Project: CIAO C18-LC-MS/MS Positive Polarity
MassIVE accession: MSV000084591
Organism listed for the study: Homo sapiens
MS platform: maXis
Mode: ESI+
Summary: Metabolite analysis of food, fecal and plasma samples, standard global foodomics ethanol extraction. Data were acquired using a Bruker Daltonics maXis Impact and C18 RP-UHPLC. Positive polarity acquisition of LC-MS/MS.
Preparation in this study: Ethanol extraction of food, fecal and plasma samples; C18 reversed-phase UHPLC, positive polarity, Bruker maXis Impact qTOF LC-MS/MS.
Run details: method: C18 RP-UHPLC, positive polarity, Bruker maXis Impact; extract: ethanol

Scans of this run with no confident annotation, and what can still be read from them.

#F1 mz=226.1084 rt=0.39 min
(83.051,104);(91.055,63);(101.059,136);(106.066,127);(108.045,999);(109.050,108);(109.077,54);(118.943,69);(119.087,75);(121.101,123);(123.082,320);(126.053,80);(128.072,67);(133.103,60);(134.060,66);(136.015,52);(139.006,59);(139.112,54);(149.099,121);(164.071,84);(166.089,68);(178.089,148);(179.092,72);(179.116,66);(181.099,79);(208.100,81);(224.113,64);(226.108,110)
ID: Tentative composition C11H16NO4+. The call may need more than this one scan. Confidence 0.74.
Annotated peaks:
- 91.055 C7H7+
- 106.066 C7H8N+
- 108.045 C6H6NO+
- 119.087 C9H11+
- 121.101 C9H13+
- 134.060 C8H8NO+ (loss of C3H8O3)
- 139.112 C9H15O+ (loss of C2HNO3)
- 164.071 C9H10NO2+ (loss of C2H6O2)
- 226.108 C11H16NO4+ (precursor)

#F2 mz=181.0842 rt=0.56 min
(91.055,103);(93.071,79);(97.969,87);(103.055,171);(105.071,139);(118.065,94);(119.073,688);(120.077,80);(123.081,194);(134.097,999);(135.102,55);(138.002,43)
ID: Low-mass fragments fit 118.065 C8H8N+.

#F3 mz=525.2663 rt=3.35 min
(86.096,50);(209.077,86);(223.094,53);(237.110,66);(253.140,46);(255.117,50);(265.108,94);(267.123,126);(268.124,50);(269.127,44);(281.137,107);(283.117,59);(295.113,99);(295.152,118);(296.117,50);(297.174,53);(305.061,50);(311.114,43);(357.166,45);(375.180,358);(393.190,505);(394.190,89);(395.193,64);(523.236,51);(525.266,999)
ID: Low-mass fragments fit 86.096 C5H12N+. Ranked ion formulas (unconfirmed): C22H41N2O12+ (score 0.11, explains 93%).

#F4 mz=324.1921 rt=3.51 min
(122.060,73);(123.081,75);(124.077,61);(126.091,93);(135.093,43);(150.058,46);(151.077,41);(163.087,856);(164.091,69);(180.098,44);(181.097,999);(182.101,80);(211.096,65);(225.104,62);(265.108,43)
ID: Ranked ion formulas (unconfirmed): C16H26N3O4+ (score 0.44, explains 84%).

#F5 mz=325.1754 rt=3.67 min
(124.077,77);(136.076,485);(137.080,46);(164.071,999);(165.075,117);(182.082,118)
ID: Tentative composition C16H25N2O5+. The call may need more than this one scan. Confidence 0.72.
Annotated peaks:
- 124.077 C7H10NO+
- 136.076 C8H10NO+
- 164.071 C9H10NO2+
- 182.082 C9H12NO3+

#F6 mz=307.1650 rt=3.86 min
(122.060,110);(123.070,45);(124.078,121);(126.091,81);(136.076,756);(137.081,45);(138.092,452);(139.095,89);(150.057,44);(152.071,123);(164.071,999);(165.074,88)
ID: Composition C16H23N2O4+; not identified further. A better scan would help confirm this. Confidence 0.97.
Annotated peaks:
- 122.060 C7H8NO+
- 126.091 C7H12NO+
- 136.076 C8H10NO+
- 138.092 C8H12NO+
- 152.071 C8H10NO2+
- 164.071 C9H10NO2+

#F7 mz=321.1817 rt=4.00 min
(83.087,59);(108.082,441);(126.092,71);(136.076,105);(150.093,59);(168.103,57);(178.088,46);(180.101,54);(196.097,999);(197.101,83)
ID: Tentative composition C17H25N2O4+. Confidence 0.81.
Annotated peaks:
- 108.082 C7H10N+
- 126.092 C7H12NO+
- 136.076 C8H10NO+
- 168.103 C9H14NO2+
- 178.088 C10H12NO2+
- 180.101 C10H14NO2+
- 196.097 C10H14NO3+

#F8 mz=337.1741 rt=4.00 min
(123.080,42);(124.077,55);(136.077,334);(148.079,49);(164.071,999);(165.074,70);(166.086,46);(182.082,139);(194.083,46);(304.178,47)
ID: Tentative composition C17H25N2O5+. Confidence 0.54.
Annotated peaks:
- 124.077 C7H10NO+
- 136.077 C8H10NO+
- 164.071 C9H10NO2+
- 166.086 C9H12NO2+
- 182.082 C9H12NO3+
- 194.083 C10H12NO3+

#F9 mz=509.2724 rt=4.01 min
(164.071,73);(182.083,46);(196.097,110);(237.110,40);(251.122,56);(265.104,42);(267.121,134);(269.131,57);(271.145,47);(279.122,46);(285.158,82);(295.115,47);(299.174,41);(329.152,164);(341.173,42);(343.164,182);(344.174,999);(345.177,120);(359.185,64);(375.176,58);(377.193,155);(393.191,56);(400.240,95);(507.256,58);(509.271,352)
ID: Tentative composition C25H42NaO9+. A better scan would help confirm this. Confidence 0.67.
Annotated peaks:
- 265.104 C12H18NaO5+
- 267.121 C12H20NaO5+
- 295.115 C13H20NaO6+
- 359.185 C19H28NaO5+
- 377.193 C19H30NaO6+
- 393.191 C19H30NaO7+
- 509.271 C25H42NaO9+ (precursor)
Structure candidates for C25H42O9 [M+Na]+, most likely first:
- CCC(C)(C)C(=O)OC1CC(C)(O)C(O)C2=CC(O)C(C)C(CCC(O)CC(O)CC(=O)O)C21 (0.23)
- other (0.77)

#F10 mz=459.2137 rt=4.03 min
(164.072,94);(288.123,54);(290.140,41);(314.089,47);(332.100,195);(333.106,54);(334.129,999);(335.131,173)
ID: Ranked ion formulas (unconfirmed): C24H31N2O7+ (score 0.13, explains 92%).

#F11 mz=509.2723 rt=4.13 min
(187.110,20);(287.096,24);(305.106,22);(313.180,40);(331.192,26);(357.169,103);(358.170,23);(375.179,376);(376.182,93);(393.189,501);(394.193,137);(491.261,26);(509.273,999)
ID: Tentative composition C25H42NaO9+. Confidence 0.60.
Annotated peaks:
- 187.110 C11H16NaO+
- 313.180 C18H26NaO3+
- 375.179 C19H28NaO6+
- 393.189 C19H30NaO7+
- 491.261 C25H40NaO8+ (loss of H2O)
- 509.273 C25H42NaO9+ (precursor)
Structure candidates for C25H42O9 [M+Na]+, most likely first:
- CCC(C)(C)C(=O)OC1CC(C)(O)C(O)C2=CC(O)C(C)C(CCC(O)CC(O)CC(=O)O)C21 (0.21)
- other (0.79)

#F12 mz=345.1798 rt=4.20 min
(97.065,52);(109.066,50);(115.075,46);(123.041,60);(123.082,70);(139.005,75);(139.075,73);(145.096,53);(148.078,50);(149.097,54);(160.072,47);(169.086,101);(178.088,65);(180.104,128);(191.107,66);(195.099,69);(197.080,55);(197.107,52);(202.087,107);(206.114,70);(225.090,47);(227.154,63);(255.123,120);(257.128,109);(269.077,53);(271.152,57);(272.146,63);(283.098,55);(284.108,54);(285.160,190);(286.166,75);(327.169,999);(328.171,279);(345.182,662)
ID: Mass differences fit C2H4O2 to 285.160. Low-mass fragments fit 109.066 C7H9O+.

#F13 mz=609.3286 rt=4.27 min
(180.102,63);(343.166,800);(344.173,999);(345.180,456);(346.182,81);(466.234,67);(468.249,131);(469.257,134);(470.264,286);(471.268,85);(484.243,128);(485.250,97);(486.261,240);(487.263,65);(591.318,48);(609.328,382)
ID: Tentative composition C33H45N4O7+. Confidence 0.59.
Annotated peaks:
- 180.102 C10H14NO2+
- 343.166 C19H23N2O4+
- 344.173 C16H26NO7+
- 466.234 C26H32N3O5+
- 468.249 C26H34N3O5+
- 469.257 C26H35N3O5+•
- 470.264 C26H36N3O5+
- 484.243 C26H34N3O6+
- 486.261 C26H36N3O6+
- 591.318 C33H43N4O6+ (loss of H2O)
- 609.328 C33H45N4O7+ (precursor)

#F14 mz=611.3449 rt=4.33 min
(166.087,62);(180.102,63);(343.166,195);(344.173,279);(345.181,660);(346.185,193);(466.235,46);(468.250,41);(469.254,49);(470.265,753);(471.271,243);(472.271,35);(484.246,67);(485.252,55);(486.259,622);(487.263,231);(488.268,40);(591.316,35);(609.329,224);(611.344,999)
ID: Tentative composition C33H47N4O7+. A better scan would help confirm this. Confidence 0.61.
Annotated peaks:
- 166.087 C9H12NO2+
- 180.102 C10H14NO2+
- 343.166 C19H23N2O4+
- 344.173 C16H26NO7+
- 345.181 C19H25N2O4+
- 466.235 C26H32N3O5+
- 468.250 C26H34N3O5+
- 470.265 C26H36N3O5+
- 484.246 C26H34N3O6+
- 486.259 C26H36N3O6+
- 611.344 C33H47N4O7+ (precursor)

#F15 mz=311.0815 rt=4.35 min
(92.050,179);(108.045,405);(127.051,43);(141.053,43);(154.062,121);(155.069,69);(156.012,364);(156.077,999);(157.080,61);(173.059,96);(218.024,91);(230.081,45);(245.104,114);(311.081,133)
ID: Likely Sulfadimethoxine, COc1cc(NS(=O)(=O)c2ccc(N)cc2)nc(OC)n1 (C12H14N4O4S, [M+H]+). Likely class: Benzene and substituted derivatives. Confidence 0.79.
Annotated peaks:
- 92.050 C6H6N+ from *c1ccc(N)cc1
- 108.045 C6H6NO+
- 127.051 C5H7N2O2+
- 154.062 C6H8N3O2+ from *Nc1cc(OC)nc(OC)n1
- 156.012 C6H6NO2S+ from *S(=O)(=O)c1ccc(N)cc1
- 156.077 C6H10N3O2+ from *Nc1cc(OC)nc(OC)n1
- 218.024 C6H8N3O4S+ from *S(=O)(=O)Nc1cc(OC)nc(OC)n1
- 245.104 C12H13N4O2+ (loss of H2O2S)
- 311.081 C12H15N4O4S+ (precursor)
Structure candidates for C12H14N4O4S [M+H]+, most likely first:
- Sulfadimethoxine, COc1cc(NS(=O)(=O)c2ccc(N)cc2)nc(OC)n1 (0.79)
- sulphamoprine, COc1cc(OC)nc(NS(=O)(=O)c2ccc(N)cc2)n1 (0.09)
- Sulfadoxine, COc1ncnc(NS(=O)(=O)c2ccc(N)cc2)c1OC (0.05)
- other (0.07)
